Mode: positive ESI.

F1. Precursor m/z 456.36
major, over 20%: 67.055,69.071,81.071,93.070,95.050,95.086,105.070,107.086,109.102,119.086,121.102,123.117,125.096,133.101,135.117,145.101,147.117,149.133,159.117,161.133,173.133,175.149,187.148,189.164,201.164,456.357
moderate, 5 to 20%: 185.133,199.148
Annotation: Small ions: 161.133 C12H17+, 119.086 C9H11+, 109.102 C8H13+, 107.086 C8H11+, 95.086 C7H11+, 95.050 C6H7O+, 81.071 C6H9+, 69.071 C5H9+. Formula: undetermined. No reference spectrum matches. Eluted at 6.3 min.

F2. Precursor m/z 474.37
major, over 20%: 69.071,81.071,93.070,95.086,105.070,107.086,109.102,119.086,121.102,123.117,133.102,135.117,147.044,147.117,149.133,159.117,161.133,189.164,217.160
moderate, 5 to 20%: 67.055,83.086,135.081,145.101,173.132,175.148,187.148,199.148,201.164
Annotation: Small ions: 161.133 C12H17+, 119.086 C9H11+, 109.102 C8H13+, 107.086 C8H11+, 95.086 C7H11+, 93.070 C7H9+, 81.071 C6H9+, 69.071 C5H9+. Formula: undetermined. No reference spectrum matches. Eluted at 6.3 min.

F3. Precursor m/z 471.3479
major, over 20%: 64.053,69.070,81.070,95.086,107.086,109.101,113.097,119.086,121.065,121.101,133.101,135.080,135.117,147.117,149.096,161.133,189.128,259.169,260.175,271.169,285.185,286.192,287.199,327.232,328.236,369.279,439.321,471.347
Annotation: Small ions: 161.133 C12H17+, 119.086 C9H11+, 113.097 C7H13O+, 109.101 C8H13+, 107.086 C8H11+, 95.086 C7H11+, 81.070 C6H9+, 69.070 C5H9+. Formula: undetermined. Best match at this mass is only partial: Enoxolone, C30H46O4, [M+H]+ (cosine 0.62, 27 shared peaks). Eluted at 6.3 min.

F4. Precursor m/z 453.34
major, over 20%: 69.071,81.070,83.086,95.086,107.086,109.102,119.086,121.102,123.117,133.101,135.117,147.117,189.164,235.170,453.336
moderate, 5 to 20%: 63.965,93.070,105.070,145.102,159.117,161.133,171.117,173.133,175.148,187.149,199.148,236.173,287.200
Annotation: Small ions: 119.086 C9H11+, 109.102 C8H13+, 107.086 C8H11+, 105.070 C8H9+, 95.086 C7H11+, 83.086 C6H11+, 81.070 C6H9+, 69.071 C5H9+. Formula: undetermined. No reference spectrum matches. Eluted at 6.4 min.

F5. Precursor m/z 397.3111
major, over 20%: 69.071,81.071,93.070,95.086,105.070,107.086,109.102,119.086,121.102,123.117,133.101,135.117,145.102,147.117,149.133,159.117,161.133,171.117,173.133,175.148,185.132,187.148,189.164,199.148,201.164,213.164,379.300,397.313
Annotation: Small ions: 173.133 C13H17+, 161.133 C12H17+, 159.117 C12H15+, 119.086 C9H11+, 109.102 C8H13+, 107.086 C8H11+, 95.086 C7H11+, 81.071 C6H9+. Formula: undetermined. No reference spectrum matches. Eluted at 6.4 min.

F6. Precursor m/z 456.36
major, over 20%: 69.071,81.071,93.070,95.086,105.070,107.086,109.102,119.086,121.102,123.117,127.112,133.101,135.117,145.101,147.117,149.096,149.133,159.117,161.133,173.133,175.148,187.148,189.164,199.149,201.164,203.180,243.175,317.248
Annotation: Small ions: 161.133 C12H17+, 149.133 C11H17+, 119.086 C9H11+, 109.102 C8H13+, 107.086 C8H11+, 95.086 C7H11+, 81.071 C6H9+, 69.071 C5H9+. Formula: undetermined. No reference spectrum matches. Eluted at 6.4 min.

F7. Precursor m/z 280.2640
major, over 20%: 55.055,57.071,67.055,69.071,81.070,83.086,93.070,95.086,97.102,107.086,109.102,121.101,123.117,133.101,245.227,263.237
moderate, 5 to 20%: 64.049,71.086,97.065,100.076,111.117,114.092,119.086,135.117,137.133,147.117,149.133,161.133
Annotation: Small ions: 109.102 C8H13+, 97.102 C7H13+, 95.086 C7H11+, 83.086 C6H11+, 81.070 C6H9+, 69.071 C5H9+, 67.055 C5H7+, 57.071 C4H9+. Formula: undetermined. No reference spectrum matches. Eluted at 6.4 min.

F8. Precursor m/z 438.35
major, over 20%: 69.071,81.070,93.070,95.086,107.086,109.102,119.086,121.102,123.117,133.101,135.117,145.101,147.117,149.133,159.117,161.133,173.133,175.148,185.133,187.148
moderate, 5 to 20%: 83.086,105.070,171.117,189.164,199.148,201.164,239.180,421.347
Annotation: Small ions: 173.133 C13H17+, 161.133 C12H17+, 119.086 C9H11+, 109.102 C8H13+, 107.086 C8H11+, 95.086 C7H11+, 81.070 C6H9+, 69.071 C5H9+. Formula: undetermined. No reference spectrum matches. Eluted at 6.4 min.

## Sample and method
Species: Euphorbiaceae
MS platform: Q-Exactive Plus
Preparation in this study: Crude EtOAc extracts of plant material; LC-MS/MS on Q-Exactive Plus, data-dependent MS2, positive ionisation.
Setting: New Caledonia
Material: plant crude extract
Method: Q-Exactive Plus, ddMS2, positive mode
Extract: ethyl acetate
Project: New Caledonian Euphorbiaceae part2
